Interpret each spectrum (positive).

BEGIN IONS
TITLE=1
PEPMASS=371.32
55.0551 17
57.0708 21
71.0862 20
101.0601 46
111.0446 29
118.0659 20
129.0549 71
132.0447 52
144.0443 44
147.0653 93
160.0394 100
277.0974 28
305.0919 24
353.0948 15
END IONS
Fragments with one fitting formula: 147.0653 C6H11O4+, 144.0443 C9H6NO+, 129.0549 C6H9O3+, 111.0446 C6H7O2+, 101.0601 C5H9O2+. Formula: undetermined. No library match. It comes off at 200 s.

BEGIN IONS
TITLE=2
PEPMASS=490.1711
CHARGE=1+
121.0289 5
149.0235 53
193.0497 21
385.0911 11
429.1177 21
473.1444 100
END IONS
Formula: undetermined. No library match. It comes off at 208 s.

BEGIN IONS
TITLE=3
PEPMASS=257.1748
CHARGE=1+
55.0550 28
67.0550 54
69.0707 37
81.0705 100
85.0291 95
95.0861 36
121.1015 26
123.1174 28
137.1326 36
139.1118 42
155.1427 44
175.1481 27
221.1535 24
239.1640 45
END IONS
Fragments with one fitting formula: 139.1118 C9H15O+, 137.1326 C10H17+, 123.1174 C9H15+, 121.1015 C9H13+, 95.0861 C7H11+. Formula: undetermined. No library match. It comes off at 206 s.

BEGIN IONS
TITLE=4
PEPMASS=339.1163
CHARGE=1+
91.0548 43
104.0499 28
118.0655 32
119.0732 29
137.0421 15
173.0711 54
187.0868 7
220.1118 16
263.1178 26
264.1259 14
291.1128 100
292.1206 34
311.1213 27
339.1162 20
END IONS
Fragments with one fitting formula: 118.0655 C8H8N+, 104.0499 C7H6N+, 91.0548 C7H7+. Formula: undetermined. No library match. It comes off at 204 s.

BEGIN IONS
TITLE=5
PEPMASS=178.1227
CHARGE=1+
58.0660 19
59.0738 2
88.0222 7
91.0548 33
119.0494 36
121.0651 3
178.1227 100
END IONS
Fragments with one fitting formula: 121.0651 C8H9O+, 91.0548 C7H7+. Formula: undetermined. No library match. It comes off at 206 s.

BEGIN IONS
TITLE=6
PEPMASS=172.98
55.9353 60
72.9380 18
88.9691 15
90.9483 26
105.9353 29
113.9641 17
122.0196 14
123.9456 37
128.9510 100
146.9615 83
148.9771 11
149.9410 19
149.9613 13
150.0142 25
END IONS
Likely inorganic or metal-containing ion. It comes off at 200 s.

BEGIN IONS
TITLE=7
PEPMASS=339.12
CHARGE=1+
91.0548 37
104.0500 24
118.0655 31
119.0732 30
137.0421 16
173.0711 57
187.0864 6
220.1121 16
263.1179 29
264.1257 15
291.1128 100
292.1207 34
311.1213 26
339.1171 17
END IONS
Reads as calcium adduct ion (CaC18H23N2S+). It comes off at 202 s.

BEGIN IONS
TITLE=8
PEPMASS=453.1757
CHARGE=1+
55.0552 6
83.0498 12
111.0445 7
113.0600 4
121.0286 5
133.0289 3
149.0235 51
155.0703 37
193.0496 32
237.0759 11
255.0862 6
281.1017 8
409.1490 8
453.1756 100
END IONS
Fragments with one fitting formula: 155.0703 C8H11O3+, 113.0600 C6H9O2+, 111.0445 C6H7O2+. Formula: undetermined. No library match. It comes off at 203 s.

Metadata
Organism: Epicoccum nigrum
Acquired on: Q Exactive Plus
Preparation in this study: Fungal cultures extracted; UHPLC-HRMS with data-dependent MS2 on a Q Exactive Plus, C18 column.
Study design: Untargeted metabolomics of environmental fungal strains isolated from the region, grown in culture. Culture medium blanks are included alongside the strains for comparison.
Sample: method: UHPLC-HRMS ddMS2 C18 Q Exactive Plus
Data set: environmental fungi dataset 01
Tags: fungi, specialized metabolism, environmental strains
